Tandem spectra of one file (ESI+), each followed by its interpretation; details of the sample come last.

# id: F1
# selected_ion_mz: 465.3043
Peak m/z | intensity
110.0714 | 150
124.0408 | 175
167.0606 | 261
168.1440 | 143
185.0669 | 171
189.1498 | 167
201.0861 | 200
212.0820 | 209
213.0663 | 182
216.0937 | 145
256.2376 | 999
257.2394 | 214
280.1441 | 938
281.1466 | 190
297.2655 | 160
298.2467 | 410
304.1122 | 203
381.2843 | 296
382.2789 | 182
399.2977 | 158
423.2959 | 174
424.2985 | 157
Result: Precursor loses C2H2O to 423.2959. RT = 280 s

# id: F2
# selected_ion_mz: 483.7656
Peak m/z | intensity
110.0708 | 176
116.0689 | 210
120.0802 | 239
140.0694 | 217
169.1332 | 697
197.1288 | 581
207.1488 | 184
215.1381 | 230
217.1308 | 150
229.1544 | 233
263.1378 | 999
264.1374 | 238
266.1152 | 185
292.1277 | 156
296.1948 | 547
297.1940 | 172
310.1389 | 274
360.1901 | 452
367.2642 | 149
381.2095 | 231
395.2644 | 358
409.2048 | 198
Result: By mass alone: 116.0689 C5H10NO2+. RT = 255 s

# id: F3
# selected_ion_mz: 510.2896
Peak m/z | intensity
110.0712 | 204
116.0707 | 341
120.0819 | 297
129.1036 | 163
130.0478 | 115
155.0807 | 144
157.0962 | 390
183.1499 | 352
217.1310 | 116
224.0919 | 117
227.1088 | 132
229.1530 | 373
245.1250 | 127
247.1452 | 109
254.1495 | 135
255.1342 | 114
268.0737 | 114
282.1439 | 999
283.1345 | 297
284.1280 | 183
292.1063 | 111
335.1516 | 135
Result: By mass alone: 116.0707 C5H10NO2+. RT = 255 s

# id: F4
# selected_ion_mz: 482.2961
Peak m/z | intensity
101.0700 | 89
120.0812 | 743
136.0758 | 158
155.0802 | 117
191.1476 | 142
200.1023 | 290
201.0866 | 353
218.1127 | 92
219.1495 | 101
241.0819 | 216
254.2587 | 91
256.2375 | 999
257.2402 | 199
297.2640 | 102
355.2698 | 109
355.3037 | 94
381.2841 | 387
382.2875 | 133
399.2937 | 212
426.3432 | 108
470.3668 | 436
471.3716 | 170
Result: By mass alone: 101.0700 C4H9N2O+. RT = 279 s

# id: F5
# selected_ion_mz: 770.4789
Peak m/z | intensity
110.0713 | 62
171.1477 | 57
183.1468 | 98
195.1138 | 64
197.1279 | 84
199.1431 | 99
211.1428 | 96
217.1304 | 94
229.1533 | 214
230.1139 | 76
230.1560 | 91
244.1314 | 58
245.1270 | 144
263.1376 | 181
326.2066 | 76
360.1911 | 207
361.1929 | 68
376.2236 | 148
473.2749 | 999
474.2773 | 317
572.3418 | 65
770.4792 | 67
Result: C40H64N7O8+; most likely C40H63N7O8 as [M+H]+. No structure assigned. Confidence 0.87. RT = 260 s.
Structure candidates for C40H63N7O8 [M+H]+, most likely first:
  CC(C)CC(NC(=O)C(Cc1ccccc1)NC(=O)C1CCCN1C(=O)C1CCCN1C(=O)C(NC(=O)C(NC(=O)C(N)C(C)C)C(C)C)C(C)C)C(=O)O (in silico) 15%
  other 85%
Peaks:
  m/z 110.0713 C5H8N3+
  m/z 195.1138 C10H15N2O2+
  m/z 197.1279 C10H17N2O2+
  m/z 199.1431 C10H19N2O2+
  m/z 217.1304 C8H17N4O3+
  m/z 229.1533 C11H21N2O3+
  m/z 770.4792 C40H64N7O8+ precursor

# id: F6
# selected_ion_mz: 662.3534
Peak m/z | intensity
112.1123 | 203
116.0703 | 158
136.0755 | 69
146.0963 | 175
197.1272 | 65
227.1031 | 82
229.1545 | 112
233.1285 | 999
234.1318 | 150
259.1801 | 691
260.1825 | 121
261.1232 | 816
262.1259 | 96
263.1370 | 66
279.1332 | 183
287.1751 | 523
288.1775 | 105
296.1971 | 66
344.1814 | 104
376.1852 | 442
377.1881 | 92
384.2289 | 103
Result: By mass alone: 116.0703 C5H10NO2+, 112.1123 C7H14N+. RT = 263 s

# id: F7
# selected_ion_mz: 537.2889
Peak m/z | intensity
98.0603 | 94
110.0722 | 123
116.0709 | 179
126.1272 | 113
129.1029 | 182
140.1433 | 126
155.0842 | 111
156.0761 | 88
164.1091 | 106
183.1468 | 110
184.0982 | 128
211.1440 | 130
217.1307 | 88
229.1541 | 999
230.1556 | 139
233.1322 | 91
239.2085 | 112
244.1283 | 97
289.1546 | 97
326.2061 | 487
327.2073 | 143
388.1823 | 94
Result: By mass alone: 140.1433 C9H18N+, 126.1272 C8H16N+, 116.0709 C5H10NO2+. RT = 255 s

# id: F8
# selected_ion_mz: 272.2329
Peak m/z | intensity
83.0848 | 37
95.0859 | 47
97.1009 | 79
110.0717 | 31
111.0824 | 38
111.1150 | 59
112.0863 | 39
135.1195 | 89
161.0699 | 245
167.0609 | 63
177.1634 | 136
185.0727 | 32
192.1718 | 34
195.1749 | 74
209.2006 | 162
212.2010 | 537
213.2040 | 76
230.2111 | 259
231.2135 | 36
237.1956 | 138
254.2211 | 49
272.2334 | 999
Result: Precursor loses H2O + NH3 to 237.1956. By mass alone: 111.0824 C7H11O+, 97.1009 C7H13+, 83.0848 C6H11+. RT = 273 s

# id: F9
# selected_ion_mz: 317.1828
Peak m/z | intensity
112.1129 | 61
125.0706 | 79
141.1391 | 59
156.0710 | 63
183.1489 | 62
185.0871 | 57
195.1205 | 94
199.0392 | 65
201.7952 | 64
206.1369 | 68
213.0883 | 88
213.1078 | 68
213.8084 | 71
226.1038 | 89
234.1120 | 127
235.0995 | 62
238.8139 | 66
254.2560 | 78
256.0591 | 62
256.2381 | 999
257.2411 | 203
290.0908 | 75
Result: By mass alone: 141.1391 C8H17N2+, 112.1129 C7H14N+. RT = 286 s

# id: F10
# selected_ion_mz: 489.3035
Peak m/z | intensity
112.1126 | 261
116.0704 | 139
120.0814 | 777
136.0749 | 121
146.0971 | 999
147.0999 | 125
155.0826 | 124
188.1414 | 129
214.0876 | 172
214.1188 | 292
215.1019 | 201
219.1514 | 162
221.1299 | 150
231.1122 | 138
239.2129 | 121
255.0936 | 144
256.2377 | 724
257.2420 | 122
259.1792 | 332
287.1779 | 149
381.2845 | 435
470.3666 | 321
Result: By mass alone: 116.0704 C5H10NO2+, 112.1126 C7H14N+. RT = 287 s

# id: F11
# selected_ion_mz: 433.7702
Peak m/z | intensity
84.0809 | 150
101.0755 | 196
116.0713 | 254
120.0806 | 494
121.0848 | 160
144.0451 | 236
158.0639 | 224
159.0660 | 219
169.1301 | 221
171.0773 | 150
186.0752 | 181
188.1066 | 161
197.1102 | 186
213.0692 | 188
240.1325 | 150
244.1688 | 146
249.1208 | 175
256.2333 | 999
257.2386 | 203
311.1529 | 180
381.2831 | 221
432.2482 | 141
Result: By mass alone: 116.0713 C5H10NO2+, 84.0809 C5H10N+. RT = 276 s

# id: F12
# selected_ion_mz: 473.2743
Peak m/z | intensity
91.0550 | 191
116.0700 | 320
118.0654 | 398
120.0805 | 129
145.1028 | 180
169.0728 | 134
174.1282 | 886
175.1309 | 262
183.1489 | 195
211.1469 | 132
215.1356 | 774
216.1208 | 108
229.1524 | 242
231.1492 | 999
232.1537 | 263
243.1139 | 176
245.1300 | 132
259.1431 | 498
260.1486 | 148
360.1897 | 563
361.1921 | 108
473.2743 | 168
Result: By mass alone: 116.0700 C5H10NO2+. RT = 250 s

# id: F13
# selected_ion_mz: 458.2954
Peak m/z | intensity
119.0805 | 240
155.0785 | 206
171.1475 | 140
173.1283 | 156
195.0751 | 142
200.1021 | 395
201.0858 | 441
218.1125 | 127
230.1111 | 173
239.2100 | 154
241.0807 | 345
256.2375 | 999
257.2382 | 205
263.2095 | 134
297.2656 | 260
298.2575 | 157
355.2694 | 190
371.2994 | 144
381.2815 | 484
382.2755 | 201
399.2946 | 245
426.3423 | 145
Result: Unknown. RT = 266 s

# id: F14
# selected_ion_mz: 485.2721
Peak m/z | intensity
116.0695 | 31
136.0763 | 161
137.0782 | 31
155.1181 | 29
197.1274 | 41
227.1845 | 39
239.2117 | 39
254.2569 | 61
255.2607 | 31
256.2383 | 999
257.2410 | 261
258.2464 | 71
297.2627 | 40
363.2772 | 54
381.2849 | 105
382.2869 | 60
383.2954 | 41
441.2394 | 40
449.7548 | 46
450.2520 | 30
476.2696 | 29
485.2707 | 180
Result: Best ion formula, uncertain: C26H37N4O5+. This scan alone may not settle the call. Confidence 0.58. RT = 270 s.
Peaks:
  m/z 136.0763 C8H10NO+
  m/z 197.1274 C10H17N2O2+
  m/z 256.2383 C14H30N3O+
  m/z 382.2869 C24H36N3O+ (C2HNO4 lost)
  m/z 485.2707 C26H37N4O5+ precursor

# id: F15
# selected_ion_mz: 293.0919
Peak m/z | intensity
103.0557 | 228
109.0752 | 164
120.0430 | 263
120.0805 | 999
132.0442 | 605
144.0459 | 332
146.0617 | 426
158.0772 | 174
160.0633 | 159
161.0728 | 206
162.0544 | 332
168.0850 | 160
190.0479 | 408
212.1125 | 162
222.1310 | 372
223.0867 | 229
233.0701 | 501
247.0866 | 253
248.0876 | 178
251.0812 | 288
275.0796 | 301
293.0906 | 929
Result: C17H13N2O3+; most likely C17H12N2O3 as [M+H]+. No structure assigned. Confidence 0.82. RT = 250 s.
Structure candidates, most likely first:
  O=C1CC2(O)c3ccccc3N3C(=O)c4ccccc4N1C32 as [M+H]+ 17%
  2-[(2,5-dioxo-1-phenylpyrrolidin-3-yl)amino]benzoic acid, O=C(O)c1ccccc1NC1CC(=O)N(c2ccccc2)C1=O as [M+H-H2O]+ 7%
  3-(1,2-benzoxazol-3-yl)-1-phenylpyrrolidine-2,5-dione, O=C1CC(c2noc3ccccc23)C(=O)N1c1ccccc1 as [M+H]+ 4%
  other 72%
Peaks:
  m/z 103.0557 C8H7+ (C9H6N2O3 lost)
  m/z 120.0430 C7H6NO+ (C10H7NO2 lost)
  m/z 132.0442 C8H6NO+ (C9H7NO2 lost)
  m/z 144.0459 C9H6NO+ (C8H7NO2 lost)
  m/z 146.0617 C9H8NO+ (C8H5NO2 lost)
  m/z 161.0728 C9H9N2O+ (C8H4O2 lost)
  m/z 162.0544 C9H8NO2+ (C8H5NO lost)
  m/z 190.0479 C10H8NO3+ (C7H5N lost)
  m/z 223.0867 C14H11N2O+ (C3H2O2 lost)
  m/z 233.0701 C15H9N2O+ (C2H4O2 lost)
  m/z 247.0866 C16H11N2O+ (CH2O2 lost)
  m/z 251.0812 C15H11N2O2+ (C2H2O lost)
  m/z 275.0796 C17H11N2O2+ (H2O lost)
  m/z 293.0906 C17H13N2O3+ precursor

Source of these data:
Source given for the study: environmental samples
Mass spectrometer: maXis
Preparation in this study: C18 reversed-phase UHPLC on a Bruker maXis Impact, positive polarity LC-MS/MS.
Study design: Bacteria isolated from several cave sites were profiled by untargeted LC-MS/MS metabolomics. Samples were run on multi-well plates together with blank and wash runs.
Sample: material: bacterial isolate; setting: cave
Title: Cave Bacteria Metabolic Profiling
